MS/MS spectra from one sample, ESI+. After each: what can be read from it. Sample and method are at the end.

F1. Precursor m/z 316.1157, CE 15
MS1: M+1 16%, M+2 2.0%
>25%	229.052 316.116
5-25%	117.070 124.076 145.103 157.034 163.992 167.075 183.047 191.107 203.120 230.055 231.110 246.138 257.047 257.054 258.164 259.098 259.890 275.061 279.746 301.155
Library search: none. No confident formula. Small ions: 145.103 C11H13+, 117.070 C9H9+. Retention time: 4.2 min.

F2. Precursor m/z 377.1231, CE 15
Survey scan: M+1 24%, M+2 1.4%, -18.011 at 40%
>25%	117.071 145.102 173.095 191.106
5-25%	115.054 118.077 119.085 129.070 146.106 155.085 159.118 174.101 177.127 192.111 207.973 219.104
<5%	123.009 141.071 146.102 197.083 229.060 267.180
Best ion formula, uncertain: C19H21O8+. This ion alone may not settle the call. Confidence 0.74. Retention time: 4.1 min.

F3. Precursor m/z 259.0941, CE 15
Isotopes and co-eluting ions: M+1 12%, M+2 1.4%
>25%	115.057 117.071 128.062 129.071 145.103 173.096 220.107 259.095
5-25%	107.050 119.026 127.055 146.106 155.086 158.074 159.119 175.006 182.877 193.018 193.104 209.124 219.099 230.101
Ion formula C13H16NaO4+; adduct and structure open. This ion alone may not settle the call. Retention time: 4.4 min.

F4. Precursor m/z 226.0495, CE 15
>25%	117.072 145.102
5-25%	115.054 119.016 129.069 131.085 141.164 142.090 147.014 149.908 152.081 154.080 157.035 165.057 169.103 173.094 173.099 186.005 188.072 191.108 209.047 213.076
Likely multiply charged ion. This ion alone may not settle the call. Confidence 0.90. Retention time: 4.2 min.

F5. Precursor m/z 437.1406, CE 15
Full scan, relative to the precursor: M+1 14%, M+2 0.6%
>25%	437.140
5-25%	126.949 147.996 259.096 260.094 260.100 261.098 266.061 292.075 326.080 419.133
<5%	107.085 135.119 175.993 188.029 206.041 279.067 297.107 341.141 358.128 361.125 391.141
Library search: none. No confident formula. Losses from the precursor: H2O to 419.133. Retention time: 4.3 min.

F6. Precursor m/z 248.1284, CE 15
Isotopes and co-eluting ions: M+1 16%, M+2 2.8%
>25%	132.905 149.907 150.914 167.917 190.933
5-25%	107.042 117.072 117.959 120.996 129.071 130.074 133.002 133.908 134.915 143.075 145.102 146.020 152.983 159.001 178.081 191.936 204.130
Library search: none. No confident formula. Small ions: 145.102 C11H13+, 129.071 C10H9+. Retention time: 4.2 min.

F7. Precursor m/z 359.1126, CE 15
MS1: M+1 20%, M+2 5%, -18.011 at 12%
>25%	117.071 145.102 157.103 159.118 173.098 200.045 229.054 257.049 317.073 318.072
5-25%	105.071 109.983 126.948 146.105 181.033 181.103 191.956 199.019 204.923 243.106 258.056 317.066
Fragments: 159.118 C12H15+, 117.071 C9H9+. Best ion formula, uncertain: C19H19O7+. Some main peaks are unassigned, so the spectrum may be mixed. Retention time: 4.2 min.

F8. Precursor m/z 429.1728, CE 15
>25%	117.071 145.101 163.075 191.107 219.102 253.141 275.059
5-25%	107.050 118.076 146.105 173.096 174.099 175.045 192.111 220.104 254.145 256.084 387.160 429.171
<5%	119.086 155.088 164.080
Ion formula C18H30NaO10+; adduct and structure open. A better scan would help confirm this. Confidence 0.96. Retention time: 4.4 min.

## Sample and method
Instrument: Waters SYNAPT G2-S
